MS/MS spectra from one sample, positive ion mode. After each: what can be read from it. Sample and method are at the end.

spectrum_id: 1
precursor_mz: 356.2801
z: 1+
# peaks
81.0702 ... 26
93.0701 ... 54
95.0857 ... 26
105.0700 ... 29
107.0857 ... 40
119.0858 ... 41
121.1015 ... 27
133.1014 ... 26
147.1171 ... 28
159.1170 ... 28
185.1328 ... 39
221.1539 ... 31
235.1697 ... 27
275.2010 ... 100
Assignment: C20H38NO4+; most likely C20H34O4 as [M+NH4]+. No structure assigned. Observed at 9.4 min.
Peaks:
- 81.0702 C6H9+
- 93.0701 C7H9+
- 95.0857 C7H11+
- 105.0700 C8H9+
- 107.0857 C8H11+
- 119.0858 C9H11+
- 133.1014 C10H13+
- 147.1171 C11H15+
- 159.1170 C12H15+
- 185.1328 C14H17+
- 275.2010 C18H27O2+ (C2H11NO2 lost)

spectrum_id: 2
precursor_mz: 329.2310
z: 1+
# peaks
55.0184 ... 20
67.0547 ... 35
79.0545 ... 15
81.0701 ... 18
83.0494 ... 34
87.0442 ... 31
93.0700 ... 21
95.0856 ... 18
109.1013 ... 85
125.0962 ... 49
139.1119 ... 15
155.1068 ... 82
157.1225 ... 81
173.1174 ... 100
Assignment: C18H33O5+; most likely C18H32O5 as [M+H]+. No structure assigned. Observed at 9.4 min.
Peaks:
- 55.0184 C3H3O+
- 67.0547 C5H7+
- 79.0545 C6H7+
- 81.0701 C6H9+
- 83.0494 C5H7O+
- 87.0442 C4H7O2+
- 93.0700 C7H9+
- 95.0856 C7H11+
- 109.1013 C8H13+
- 125.0962 C8H13O+
- 139.1119 C9H15O+
- 155.1068 C9H15O2+
- 157.1225 C9H17O2+
- 173.1174 C9H17O3+

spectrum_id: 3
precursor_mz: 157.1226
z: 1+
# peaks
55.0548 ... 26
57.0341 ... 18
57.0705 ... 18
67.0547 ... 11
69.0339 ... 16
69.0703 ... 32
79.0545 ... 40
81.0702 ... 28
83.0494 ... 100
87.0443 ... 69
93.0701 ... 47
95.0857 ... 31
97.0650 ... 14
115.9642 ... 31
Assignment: Composition C9H17O2+; not identified further. This scan alone may not settle the call. Observed at 9.4 min.
Peaks:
- 55.0548 C4H7+
- 57.0341 C3H5O+
- 57.0705 C4H9+
- 67.0547 C5H7+ (C4H10O2 lost)
- 69.0339 C4H5O+ (C5H12O lost)
- 69.0703 C5H9+ (C4H8O2 lost)
- 79.0545 C6H7+ (C3H10O2 lost)
- 81.0702 C6H9+ (C3H8O2 lost)
- 83.0494 C5H7O+ (C4H10O lost)
- 87.0443 C4H7O2+ (C5H10 lost)
- 93.0701 C7H9+ (C2H8O2 lost)
- 95.0857 C7H11+ (C2H6O2 lost)
- 97.0650 C6H9O+ (C3H8O lost)

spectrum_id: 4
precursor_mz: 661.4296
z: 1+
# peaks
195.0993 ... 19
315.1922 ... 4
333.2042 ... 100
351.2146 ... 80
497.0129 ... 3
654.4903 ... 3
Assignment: Ranked ion formulas (unconfirmed): C36H62NaO9+ (score 0.37, explains 77%). Observed at 9.4 min.

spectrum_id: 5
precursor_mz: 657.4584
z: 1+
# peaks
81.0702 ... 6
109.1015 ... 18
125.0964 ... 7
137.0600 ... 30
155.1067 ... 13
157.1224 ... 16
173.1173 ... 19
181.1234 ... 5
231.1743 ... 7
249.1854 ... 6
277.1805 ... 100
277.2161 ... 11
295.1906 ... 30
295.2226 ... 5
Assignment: Ranked ion formulas (unconfirmed): C36H65O10+ (score 0.77, explains 87%); C37H61N4O6+ (score 0.12, explains 91%). If right, neutral C36H64O10, [M+H]+. Assuming C36H65O10+: peaks explained: 295.1906 C17H27O4+, 277.2161 C18H29O2+, 277.1805 C17H25O3+, 249.1854 C16H25O2+, 231.1743 C16H23O+, 181.1234 C11H17O2+, 173.1173 C9H17O3+, 157.1224 C9H17O2+, 155.1067 C9H15O2+, 137.0600 C8H9O2+, 125.0964 C8H13O+, 109.1015 C8H13+, 81.0702 C6H9+. Observed at 9.5 min.

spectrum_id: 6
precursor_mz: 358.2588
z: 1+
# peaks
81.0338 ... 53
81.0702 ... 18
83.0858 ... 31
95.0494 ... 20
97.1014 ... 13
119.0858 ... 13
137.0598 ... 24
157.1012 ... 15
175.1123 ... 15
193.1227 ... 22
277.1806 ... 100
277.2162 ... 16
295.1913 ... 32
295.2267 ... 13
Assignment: Composition C19H36NO5+; not identified further. This scan alone may not settle the call. Observed at 9.5 min.
Peaks:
- 81.0338 C5H5O+
- 81.0702 C6H9+
- 83.0858 C6H11+
- 95.0494 C6H7O+
- 97.1014 C7H13+
- 119.0858 C9H11+
- 137.0598 C8H9O2+
- 157.1012 C12H13+
- 175.1123 C12H15O+
- 193.1227 C12H17O2+
- 277.1806 C17H25O3+ (C2H11NO2 lost)
- 277.2162 C18H29O2+ (CH7NO3 lost)
- 295.1913 C17H27O4+ (C2H9NO lost)
- 295.2267 C18H31O3+ (CH5NO2 lost)

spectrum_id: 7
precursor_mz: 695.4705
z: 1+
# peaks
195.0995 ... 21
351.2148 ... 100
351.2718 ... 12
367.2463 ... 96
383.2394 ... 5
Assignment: Unknown. Observed at 9.5 min.

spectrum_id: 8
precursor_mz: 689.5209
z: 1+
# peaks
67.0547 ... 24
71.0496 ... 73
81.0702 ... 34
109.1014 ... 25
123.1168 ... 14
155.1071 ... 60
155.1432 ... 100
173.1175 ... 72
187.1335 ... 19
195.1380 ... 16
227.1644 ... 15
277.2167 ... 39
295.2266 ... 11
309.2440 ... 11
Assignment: Ion formula probably C38H73O10+. Observed at 9.5 min.
Peaks:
- 67.0547 C5H7+
- 71.0496 C4H7O+
- 81.0702 C6H9+
- 109.1014 C8H13+
- 123.1168 C9H15+
- 155.1071 C9H15O2+
- 155.1432 C10H19O+
- 173.1175 C9H17O3+
- 187.1335 C10H19O3+
- 195.1380 C12H19O2+
- 227.1644 C13H23O3+
- 277.2167 C18H29O2+
- 295.2266 C18H31O3+
- 309.2440 C19H33O3+

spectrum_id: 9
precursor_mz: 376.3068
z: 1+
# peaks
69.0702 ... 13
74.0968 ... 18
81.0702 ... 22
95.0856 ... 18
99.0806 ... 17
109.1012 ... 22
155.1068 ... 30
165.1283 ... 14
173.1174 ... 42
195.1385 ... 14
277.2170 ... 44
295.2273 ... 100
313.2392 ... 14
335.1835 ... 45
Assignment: Ion formula probably C20H42NO5+. Observed at 9.5 min.
Peaks:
- 69.0702 C5H9+
- 81.0702 C6H9+
- 95.0856 C7H11+
- 99.0806 C6H11O+
- 109.1012 C8H13+
- 155.1068 C9H15O2+
- 165.1283 C11H17O+
- 173.1174 C9H17O3+
- 195.1385 C12H19O2+
- 277.2170 C18H29O2+ (C2H13NO3 lost)
- 295.2273 C18H31O3+ (C2H11NO2 lost)

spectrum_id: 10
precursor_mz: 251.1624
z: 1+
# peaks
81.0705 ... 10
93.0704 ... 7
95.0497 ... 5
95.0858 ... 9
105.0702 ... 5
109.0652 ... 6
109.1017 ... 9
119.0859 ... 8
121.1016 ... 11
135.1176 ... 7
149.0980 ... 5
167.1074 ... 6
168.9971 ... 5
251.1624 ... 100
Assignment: C13H24NaO3+; most likely C13H24O3 as [M+Na]+. No structure assigned. This ion alone may not settle the call. Observed at 9.6 min.
Peaks:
- 81.0705 C6H9+
- 93.0704 C7H9+
- 95.0497 C6H7O+
- 95.0858 C7H11+
- 105.0702 C8H9+
- 109.0652 C7H9O+
- 109.1017 C8H13+
- 119.0859 C9H11+
- 135.1176 C10H15+
- 167.1074 C10H15O2+ (C3H9NaO lost)
- 251.1624 precursor

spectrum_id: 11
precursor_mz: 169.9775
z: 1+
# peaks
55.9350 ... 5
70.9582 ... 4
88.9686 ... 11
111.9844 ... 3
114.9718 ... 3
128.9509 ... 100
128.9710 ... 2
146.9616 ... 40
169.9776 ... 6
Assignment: Reads as inorganic or metal-containing ion. Observed at 9.6 min.

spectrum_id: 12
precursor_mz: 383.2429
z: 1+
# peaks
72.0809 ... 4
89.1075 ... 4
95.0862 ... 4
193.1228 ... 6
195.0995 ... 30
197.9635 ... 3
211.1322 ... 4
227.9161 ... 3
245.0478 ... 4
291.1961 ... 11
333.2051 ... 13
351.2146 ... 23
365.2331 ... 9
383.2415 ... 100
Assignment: Ion formula probably C19H36NaO6+. Observed at 9.6 min.
Peaks:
- 95.0862 C7H11+
- 193.1228 C12H17O2+
- 195.0995 C9H16NaO3+
- 291.1961 C18H27O3+ (CH9NaO3 lost)
- 351.2146 C18H32NaO5+ (CH4O lost)
- 383.2415 precursor

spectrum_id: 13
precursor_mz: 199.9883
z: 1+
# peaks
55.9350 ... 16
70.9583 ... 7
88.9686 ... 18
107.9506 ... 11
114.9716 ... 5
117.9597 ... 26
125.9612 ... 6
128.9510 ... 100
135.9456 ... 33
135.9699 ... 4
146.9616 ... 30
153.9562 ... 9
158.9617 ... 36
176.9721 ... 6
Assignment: Reads as inorganic or metal-containing ion. Observed at 9.7 min.

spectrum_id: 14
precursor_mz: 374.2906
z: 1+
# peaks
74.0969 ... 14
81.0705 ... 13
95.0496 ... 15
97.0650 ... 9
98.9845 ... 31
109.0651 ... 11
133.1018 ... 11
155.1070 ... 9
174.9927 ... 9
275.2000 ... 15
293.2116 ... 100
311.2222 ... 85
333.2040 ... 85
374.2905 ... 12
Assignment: Ion formula probably C20H40NO5+. This spectrum alone may not be enough to confirm it. Observed at 9.8 min.
Peaks:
- 74.0969 C4H12N+
- 81.0705 C6H9+
- 95.0496 C6H7O+
- 97.0650 C6H9O+
- 109.0651 C7H9O+
- 133.1018 C10H13+
- 155.1070 C9H15O2+
- 275.2000 C18H27O2+ (C2H13NO3 lost)
- 293.2116 C18H29O3+ (C2H11NO2 lost)
- 311.2222 C18H31O4+ (C2H9NO lost)
- 374.2905 precursor

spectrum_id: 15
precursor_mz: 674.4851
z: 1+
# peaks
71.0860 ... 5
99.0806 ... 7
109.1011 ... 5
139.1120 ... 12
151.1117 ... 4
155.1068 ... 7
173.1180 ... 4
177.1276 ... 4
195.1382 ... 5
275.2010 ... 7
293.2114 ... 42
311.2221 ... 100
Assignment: Ion formula probably C36H68NO10+. Observed at 9.8 min.
Peaks:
- 71.0860 C5H11+
- 99.0806 C6H11O+
- 109.1011 C8H13+
- 139.1120 C9H15O+
- 151.1117 C10H15O+
- 155.1068 C9H15O2+
- 173.1180 C9H17O3+
- 195.1382 C12H19O2+
- 275.2010 C18H27O2+
- 293.2114 C18H29O3+
- 311.2221 C18H31O4+

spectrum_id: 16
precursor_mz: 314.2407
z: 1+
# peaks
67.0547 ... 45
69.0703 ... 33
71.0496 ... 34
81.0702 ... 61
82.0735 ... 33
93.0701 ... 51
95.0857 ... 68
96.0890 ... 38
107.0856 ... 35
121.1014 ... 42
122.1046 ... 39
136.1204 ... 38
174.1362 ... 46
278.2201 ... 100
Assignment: Ion formula probably C18H33O4+. The selected precursor is its M+1 isotope peak. Observed at 9.8 min.

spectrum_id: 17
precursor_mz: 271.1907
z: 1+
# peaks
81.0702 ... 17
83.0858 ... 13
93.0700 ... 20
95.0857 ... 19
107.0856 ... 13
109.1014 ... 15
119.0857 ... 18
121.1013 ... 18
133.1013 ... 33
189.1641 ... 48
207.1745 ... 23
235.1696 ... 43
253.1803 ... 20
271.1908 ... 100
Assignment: C15H27O4+; most likely C15H26O4 as [M+H]+. No structure assigned. Class: Fatty Acyls. Observed at 9.9 min.
Peaks:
- 81.0702 C6H9+
- 83.0858 C6H11+
- 93.0700 C7H9+
- 95.0857 C7H11+
- 107.0856 C8H11+
- 109.1014 C8H13+
- 119.0857 C9H11+
- 133.1013 C10H13+
- 189.1641 C14H21+ (CH6O4 lost)
- 207.1745 C14H23O+ (CH2O2 + H2O lost)
- 235.1696 C15H23O2+ (2 H2O lost)
- 253.1803 C15H25O3+ (H2O lost)
- 271.1908 precursor

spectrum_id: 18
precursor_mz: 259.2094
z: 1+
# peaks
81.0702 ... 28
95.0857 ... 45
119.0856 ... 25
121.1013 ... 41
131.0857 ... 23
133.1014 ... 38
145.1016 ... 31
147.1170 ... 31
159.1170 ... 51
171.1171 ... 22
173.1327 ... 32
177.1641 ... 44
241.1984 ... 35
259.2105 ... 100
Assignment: Precursor loses H2O to 241.1984. Observed at 9.9 min.

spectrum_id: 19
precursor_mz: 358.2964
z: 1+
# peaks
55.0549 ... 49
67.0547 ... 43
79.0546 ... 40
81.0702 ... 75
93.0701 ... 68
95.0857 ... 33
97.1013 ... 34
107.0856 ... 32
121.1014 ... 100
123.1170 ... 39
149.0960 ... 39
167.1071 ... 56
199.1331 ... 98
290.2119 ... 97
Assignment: Small ions: 149.0960 C10H13O+, 123.1170 C9H15+, 107.0856 C8H11+, 97.1013 C7H13+, 95.0857 C7H11+, 93.0701 C7H9+, 81.0702 C6H9+, 79.0546 C6H7+, 67.0547 C5H7+, 55.0549 C4H7+. Observed at 9.9 min.

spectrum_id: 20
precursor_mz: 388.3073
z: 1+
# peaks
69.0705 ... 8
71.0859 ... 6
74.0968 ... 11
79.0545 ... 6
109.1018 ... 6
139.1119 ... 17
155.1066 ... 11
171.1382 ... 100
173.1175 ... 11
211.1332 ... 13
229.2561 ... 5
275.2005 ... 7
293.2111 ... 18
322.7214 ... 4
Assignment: C21H42NO5+; most likely C21H38O5 as [M+NH4]+. No structure assigned. Observed at 10.0 min.
Peaks:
- 69.0705 C5H9+
- 71.0859 C5H11+
- 79.0545 C6H7+
- 109.1018 C8H13+
- 139.1119 C9H15O+
- 155.1066 C9H15O2+
- 171.1382 C10H19O2+
- 173.1175 C9H17O3+
- 211.1332 C12H19O3+
- 275.2005 C18H27O2+
- 293.2111 C18H29O3+ (C3H13NO2 lost)

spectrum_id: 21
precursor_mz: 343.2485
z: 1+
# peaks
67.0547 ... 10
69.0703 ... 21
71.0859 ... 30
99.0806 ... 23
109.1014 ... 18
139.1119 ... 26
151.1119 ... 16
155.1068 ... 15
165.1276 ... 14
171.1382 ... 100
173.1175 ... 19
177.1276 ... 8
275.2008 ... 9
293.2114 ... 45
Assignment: A weak lead: FA 18:2;O3 methyl ester, C19H34O5, [M+H]+. Observed at 10.0 min.
Peaks:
- 67.0547 C5H7+
- 69.0703 C5H9+
- 71.0859 C5H11+
- 99.0806 C6H11O+
- 109.1014 C8H13+
- 139.1119 C9H15O+
- 151.1119 C10H15O+
- 155.1068 C9H15O2+
- 165.1276 C11H17O+
- 171.1382 C10H19O2+
- 173.1175 C9H17O3+
- 177.1276 C12H17O+
- 275.2008 C18H27O2+ (CH8O3 lost)
- 293.2114 C18H29O3+ (CH6O2 lost)

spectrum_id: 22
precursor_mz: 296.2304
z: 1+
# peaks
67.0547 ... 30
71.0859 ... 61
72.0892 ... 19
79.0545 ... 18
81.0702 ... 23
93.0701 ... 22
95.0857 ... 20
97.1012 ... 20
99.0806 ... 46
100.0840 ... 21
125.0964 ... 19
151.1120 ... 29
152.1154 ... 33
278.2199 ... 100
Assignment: Composition C18H31O3+; not identified further. Class: Fatty Acyls. The selected precursor is its M+1 isotope peak. Observed at 10.0 min.

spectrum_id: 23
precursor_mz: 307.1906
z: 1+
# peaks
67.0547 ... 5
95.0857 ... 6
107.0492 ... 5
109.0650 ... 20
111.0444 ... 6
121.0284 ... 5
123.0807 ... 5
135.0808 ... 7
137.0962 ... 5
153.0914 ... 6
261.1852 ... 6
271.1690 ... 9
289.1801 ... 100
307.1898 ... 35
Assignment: A weak lead: FA 18:5;O2, C18H26O4, [M+H]+. Observed at 10.0 min.
Peaks:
- 67.0547 C5H7+
- 95.0857 C7H11+
- 107.0492 C7H7O+
- 109.0650 C7H9O+
- 111.0444 C6H7O2+
- 121.0284 C7H5O2+
- 123.0807 C8H11O+
- 135.0808 C9H11O+
- 137.0962 C9H13O+
- 153.0914 C9H13O2+
- 261.1852 C17H25O2+ (CH2O2 lost)
- 271.1690 C18H23O2+ (2 H2O lost)
- 289.1801 C18H25O3+ (H2O lost)
- 307.1898 precursor

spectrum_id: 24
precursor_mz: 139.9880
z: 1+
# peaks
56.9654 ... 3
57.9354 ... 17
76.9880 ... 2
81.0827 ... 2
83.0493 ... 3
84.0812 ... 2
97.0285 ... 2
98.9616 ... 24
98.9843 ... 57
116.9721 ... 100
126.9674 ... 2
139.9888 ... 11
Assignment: Reads as inorganic or metal-containing ion. Observed at 10.1 min.

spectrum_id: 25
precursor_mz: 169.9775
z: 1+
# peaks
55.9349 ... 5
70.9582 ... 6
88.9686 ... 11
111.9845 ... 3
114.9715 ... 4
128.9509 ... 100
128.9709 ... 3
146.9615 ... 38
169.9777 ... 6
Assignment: Reads as inorganic or metal-containing ion. Observed at 10.1 min.

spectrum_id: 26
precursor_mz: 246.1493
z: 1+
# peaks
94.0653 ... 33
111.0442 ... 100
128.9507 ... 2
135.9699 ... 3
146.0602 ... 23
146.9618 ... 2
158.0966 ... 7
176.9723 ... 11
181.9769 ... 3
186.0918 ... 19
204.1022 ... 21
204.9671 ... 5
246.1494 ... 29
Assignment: C15H20NO2+; most likely C15H19NO2 as [M+H]+. No structure assigned. Observed at 10.1 min.
Peaks:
- 94.0653 C6H8N+
- 111.0442 C6H7O2+
- 146.0602 C9H8NO+
- 158.0966 C11H12N+ (C4H8O2 lost)
- 186.0918 C12H12NO+ (C3H8O lost)
- 204.1022 C12H14NO2+ (C3H6 lost)
- 246.1494 precursor

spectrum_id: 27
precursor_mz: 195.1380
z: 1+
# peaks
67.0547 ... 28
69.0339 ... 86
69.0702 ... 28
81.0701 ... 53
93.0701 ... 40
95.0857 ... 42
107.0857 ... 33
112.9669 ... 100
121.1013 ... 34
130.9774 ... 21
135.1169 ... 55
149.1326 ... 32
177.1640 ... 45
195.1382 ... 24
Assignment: Composition C12H19O2+; not identified further. Observed at 10.1 min.
Peaks:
- 67.0547 C5H7+
- 69.0339 C4H5O+
- 69.0702 C5H9+
- 81.0701 C6H9+
- 93.0701 C7H9+
- 95.0857 C7H11+
- 107.0857 C8H11+ (C4H8O2 lost)
- 135.1169 C10H15+ (C2H4O2 lost)
- 149.1326 C11H17+ (CH2O2 lost)
- 195.1382 precursor

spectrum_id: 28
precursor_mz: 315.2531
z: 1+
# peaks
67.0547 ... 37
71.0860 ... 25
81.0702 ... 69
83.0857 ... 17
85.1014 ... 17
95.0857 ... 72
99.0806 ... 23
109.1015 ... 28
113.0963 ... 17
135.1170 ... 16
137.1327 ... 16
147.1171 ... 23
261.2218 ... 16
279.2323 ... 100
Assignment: C18H35O4+; most likely C18H34O4 as [M+H]+. No structure assigned. Observed at 10.2 min.
Peaks:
- 67.0547 C5H7+
- 71.0860 C5H11+
- 81.0702 C6H9+
- 83.0857 C6H11+
- 85.1014 C6H13+
- 95.0857 C7H11+
- 99.0806 C6H11O+
- 109.1015 C8H13+
- 113.0963 C7H13O+
- 135.1170 C10H15+
- 137.1327 C10H17+
- 147.1171 C11H15+
- 261.2218 C18H29O+ (3 H2O lost)
- 279.2323 C18H31O2+ (2 H2O lost)

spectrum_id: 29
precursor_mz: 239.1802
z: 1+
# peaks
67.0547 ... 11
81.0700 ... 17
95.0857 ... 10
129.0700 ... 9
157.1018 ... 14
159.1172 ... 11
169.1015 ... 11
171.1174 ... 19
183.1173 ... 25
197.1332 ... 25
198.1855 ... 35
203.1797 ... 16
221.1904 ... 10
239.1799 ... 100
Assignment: Ion formula probably C18H23+. This ion alone may not settle the call. Observed at 10.2 min.
Peaks:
- 67.0547 C5H7+
- 81.0700 C6H9+
- 95.0857 C7H11+
- 129.0700 C10H9+
- 157.1018 C12H13+ (C6H10 lost)
- 159.1172 C12H15+ (C6H8 lost)
- 169.1015 C13H13+ (C5H10 lost)
- 171.1174 C13H15+ (C5H8 lost)
- 183.1173 C14H15+ (C4H8 lost)
- 197.1332 C15H17+ (C3H6 lost)
- 239.1799 precursor

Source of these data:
Mass spectrometer: Q Exactive
Method: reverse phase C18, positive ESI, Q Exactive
Extract: methanol-water 1:1
Material: Tomato
Dataset: Burger ingredients common human diet
Repository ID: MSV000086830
